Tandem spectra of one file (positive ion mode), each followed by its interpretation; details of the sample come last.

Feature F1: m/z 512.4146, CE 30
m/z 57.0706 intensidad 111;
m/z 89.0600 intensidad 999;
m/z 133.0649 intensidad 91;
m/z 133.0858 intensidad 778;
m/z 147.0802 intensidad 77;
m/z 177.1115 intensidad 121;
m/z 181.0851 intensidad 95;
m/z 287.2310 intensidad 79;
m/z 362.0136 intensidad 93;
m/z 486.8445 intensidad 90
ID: Tentatively Dodecylheptaglycol, CCCCCCCCCCCCOCCOCCOCCOCCOCCOCCOCCO or a related isomer (C26H54O8, [M+NH4]+). Likely class: Organooxygen compounds. Confidence 0.51. Observed at 11.5 min.
Chance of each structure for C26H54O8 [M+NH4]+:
  Dodecylheptaglycol, CCCCCCCCCCCCOCCOCCOCCOCCOCCOCCOCCO 0.33
  none of these 0.67
Peak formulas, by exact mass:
  m/z 57.0706 C4H9+
  m/z 89.0600 C4H9O2+
  m/z 133.0649 C9H9O+
  m/z 133.0858 C6H13O3+
  m/z 147.0802 C10H11O+
  m/z 177.1115 C8H17O4+

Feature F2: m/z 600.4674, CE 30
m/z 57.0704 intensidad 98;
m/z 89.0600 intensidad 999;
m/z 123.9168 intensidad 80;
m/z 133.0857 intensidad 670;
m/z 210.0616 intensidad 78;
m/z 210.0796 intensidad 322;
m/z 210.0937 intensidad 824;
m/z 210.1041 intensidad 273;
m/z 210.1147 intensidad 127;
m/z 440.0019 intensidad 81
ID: Likely Polidocanol, CCCCCCCCCCCCOCCOCCOCCOCCOCCOCCOCCOCCOCCO or a close isomer (C30H62O10, [M+NH4]+). Confidence 0.73. Observed at 11.5 min.
Chance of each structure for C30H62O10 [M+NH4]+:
  Polidocanol, CCCCCCCCCCCCOCCOCCOCCOCCOCCOCCOCCOCCOCCO 0.73
  none of these 0.27
Peak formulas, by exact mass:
  m/z 57.0704 C4H9+
  m/z 89.0600 C4H9O2+
  m/z 133.0857 C6H13O3+
  m/z 210.0616 C6H12NO7+
  m/z 210.1041 C15H14O+•

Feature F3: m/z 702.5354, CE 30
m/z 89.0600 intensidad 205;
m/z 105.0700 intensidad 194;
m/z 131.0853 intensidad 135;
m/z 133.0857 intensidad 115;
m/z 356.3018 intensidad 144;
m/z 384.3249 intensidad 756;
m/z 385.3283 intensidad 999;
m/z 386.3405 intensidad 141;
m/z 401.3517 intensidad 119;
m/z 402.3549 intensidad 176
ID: Ion formula probably C35H76NO12+. The call may need more than this one scan. Confidence 0.63. The spectrum may be mixed. Observed at 11.5 min.
Chance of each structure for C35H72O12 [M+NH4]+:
  CCCCCCCCCCCCCOCCOCCOCCOCCOCCOCCOCCOCCOCCOCCOCCO 0.33
  none of these 0.67
Peak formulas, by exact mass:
  m/z 89.0600 C4H9O2+
  m/z 105.0700 C8H9+
  m/z 131.0853 C10H11+
  m/z 133.0857 C6H13O3+

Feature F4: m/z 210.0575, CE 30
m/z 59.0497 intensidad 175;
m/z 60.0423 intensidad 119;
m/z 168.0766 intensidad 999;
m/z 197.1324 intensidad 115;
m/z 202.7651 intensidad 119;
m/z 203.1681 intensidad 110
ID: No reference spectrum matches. No formula scored well. By mass alone: 59.0497 C3H7O+. The spectrum may be mixed. Observed at 11.5 min.

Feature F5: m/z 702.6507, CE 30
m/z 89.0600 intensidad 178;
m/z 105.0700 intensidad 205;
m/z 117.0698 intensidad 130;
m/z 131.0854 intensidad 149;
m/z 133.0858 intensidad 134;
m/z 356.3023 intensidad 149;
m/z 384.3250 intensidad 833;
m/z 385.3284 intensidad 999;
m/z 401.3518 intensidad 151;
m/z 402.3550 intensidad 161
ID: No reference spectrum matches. No formula scored well. By mass alone: 133.0858 C6H13O3+, 131.0854 C10H11+, 117.0698 C9H9+, 105.0700 C8H9+, 89.0600 C4H9O2+. Commonly read as 89.0600 (polyethylene glycol unit), though other structures fit. The spectrum may be mixed. Observed at 11.6 min.

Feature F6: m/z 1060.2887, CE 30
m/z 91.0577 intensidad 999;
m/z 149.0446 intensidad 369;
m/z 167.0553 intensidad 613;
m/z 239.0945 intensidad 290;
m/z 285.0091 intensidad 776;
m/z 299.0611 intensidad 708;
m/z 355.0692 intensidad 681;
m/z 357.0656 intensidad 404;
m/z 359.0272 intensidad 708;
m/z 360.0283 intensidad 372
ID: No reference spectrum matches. No formula scored well. By mass alone: 149.0446 C5H9O5+. Observed at 11.6 min.

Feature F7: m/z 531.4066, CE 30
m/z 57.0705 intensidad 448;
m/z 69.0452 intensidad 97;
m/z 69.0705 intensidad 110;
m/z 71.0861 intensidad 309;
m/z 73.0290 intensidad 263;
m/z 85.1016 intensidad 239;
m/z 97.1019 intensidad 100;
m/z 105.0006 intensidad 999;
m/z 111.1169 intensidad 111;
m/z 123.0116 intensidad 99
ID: Likely CCCCCCCCCCCCOC(=O)CCSCCC(=O)OCCCCCCC(O)CCCCC or a close isomer (C30H58O5S, [M+H]+). Likely class: Carboxylic acids and derivatives. Confidence 0.84. Observed at 11.6 min.
Chance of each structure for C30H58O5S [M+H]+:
  Didodecyl 3,3'-sulphinylbispropionate, CCCCCCCCCCCCOC(=O)CC[S+]([O-])CCC(=O)OCCCCCCCCCCCC 0.30
  CCCCCCCCCCCCOC(=O)CCSCCC(=O)OCCCCCCC(O)CCCCC 0.05
  CCCCCCCCCCCCOC(=O)CCSCC(O)C(=O)OCCCCCCCCCCCC 0.04
  CC(C)CCCCCCCCCOC(=O)CC[S+]([O-])CCC(=O)OCCCCCCCCCC(C)C (in silico) 0.03
  CCCCCCCCCCCCOC(=O)CCSCCC(=O)OCCCCCCCCCCCCO (in silico) 0.03
  none of these 0.55
Peak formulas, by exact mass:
  m/z 57.0705 C4H9+
  m/z 69.0705 C5H9+
  m/z 71.0861 C5H11+
  m/z 73.0290 C3H5O2+
  m/z 85.1016 C6H13+
  m/z 97.1019 C7H13+
  m/z 105.0006 C3H5O2S+
  m/z 111.1169 C8H15+
  m/z 123.0116 C3H7O3S+

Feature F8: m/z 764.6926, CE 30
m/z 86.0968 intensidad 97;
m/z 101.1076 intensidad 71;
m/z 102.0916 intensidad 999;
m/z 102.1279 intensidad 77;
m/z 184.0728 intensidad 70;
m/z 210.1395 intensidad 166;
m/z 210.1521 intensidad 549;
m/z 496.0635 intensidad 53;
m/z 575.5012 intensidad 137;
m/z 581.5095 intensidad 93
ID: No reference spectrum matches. No formula scored well. By mass alone: 102.1279 C6H16N+, 102.0916 C5H12NO+, 101.1076 C5H13N2+, 86.0968 C5H12N+. Observed at 11.6 min.

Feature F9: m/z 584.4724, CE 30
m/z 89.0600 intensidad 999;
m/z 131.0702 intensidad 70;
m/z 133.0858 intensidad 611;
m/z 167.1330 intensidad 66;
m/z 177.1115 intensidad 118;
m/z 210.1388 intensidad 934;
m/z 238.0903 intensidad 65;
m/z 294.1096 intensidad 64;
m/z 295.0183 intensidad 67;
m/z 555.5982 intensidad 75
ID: C30H66NO9+; most likely C30H62O9 as [M+NH4]+. No structure assigned. Confidence 0.74. Observed at 11.6 min.
Chance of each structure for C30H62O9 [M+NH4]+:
  CCCCCCCCCCCCCCOCCOCCOCCOCCOCCOCCOCCOCCO 0.38
  none of these 0.62
Peak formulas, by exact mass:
  m/z 89.0600 C4H9O2+
  m/z 131.0702 C6H11O3+
  m/z 133.0858 C6H13O3+
  m/z 177.1115 C8H17O4+

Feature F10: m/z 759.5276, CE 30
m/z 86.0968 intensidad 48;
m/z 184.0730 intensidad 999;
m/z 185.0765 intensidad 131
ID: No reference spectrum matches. Tentative formulas, best first: C40H76N2O9P+, score 0.37. The spectrum may be mixed. Observed at 11.6 min.

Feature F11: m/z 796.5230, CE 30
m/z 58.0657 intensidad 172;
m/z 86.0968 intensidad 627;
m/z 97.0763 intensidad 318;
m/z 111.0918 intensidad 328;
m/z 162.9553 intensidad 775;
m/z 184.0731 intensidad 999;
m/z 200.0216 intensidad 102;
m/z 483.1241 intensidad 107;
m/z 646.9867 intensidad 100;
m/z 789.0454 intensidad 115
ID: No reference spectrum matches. No formula scored well. By mass alone: 111.0918 C6H11N2+, 97.0763 C5H9N2+, 86.0968 C5H12N+, 58.0657 C3H8N+. Observed at 11.6 min.

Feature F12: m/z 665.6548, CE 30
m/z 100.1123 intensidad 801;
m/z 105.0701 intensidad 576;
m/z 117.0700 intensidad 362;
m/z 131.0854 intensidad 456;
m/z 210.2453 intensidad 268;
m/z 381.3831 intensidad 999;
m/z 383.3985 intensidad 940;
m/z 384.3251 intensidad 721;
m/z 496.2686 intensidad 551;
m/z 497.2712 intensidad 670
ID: C42H85N2O3+; most likely C42H84N2O3 as [M+H]+. No structure assigned. The spectrum may be mixed. Observed at 11.6 min.

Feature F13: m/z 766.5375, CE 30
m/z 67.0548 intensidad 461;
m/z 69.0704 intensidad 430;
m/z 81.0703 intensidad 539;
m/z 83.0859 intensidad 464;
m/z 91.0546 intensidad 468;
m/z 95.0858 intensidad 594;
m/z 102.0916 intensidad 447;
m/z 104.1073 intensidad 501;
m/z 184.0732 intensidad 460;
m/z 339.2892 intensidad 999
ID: Tentatively the lipid PE 38:4;O (C43H78NO9P, [M+H-H2O]+). A better scan would help confirm this. Confidence 0.69. Observed at 11.6 min.
Peak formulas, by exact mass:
  m/z 67.0548 C5H7+
  m/z 69.0704 C5H9+
  m/z 81.0703 C6H9+
  m/z 83.0859 C6H11+
  m/z 91.0546 C7H7+
  m/z 95.0858 C7H11+
  m/z 102.0916 C5H12NO+
  m/z 104.1073 C5H14NO+
  m/z 184.0732 C5H15NO4P+
  m/z 339.2892 C21H39O3+

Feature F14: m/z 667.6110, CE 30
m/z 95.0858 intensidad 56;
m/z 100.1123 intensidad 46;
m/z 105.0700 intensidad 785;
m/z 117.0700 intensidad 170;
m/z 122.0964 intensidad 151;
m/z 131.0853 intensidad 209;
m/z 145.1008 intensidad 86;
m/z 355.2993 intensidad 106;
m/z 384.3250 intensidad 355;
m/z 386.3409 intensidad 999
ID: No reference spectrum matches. No formula scored well. By mass alone: 131.0853 C10H11+, 122.0964 C8H12N+, 117.0700 C9H9+, 105.0700 C8H9+, 95.0858 C7H11+. Observed at 11.6 min.

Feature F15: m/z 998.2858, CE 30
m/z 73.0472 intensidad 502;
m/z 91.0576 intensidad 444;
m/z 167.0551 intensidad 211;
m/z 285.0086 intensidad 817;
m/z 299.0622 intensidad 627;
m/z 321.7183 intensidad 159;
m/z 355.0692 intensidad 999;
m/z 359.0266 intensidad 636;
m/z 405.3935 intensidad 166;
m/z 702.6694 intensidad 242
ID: Likely siloxane background ion. Confidence 0.95. Observed at 11.6 min.

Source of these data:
Instrument: Thermo Q Exactive HF-X Orbitrap
Preparation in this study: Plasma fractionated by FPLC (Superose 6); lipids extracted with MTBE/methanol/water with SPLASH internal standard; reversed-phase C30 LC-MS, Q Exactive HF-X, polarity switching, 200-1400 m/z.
Run type: pooled QC
Method: reversed phase C30, polarity switching
Sample: material: Blood (plasma); sample source: Plasma VLDL Fraction; sec fraction: QC Pool
Study: Lipidomics characterization from plasma VLDL fractions isolated from human PNPLA3 wild type and human PNPLA3(I148M) knock in mice.
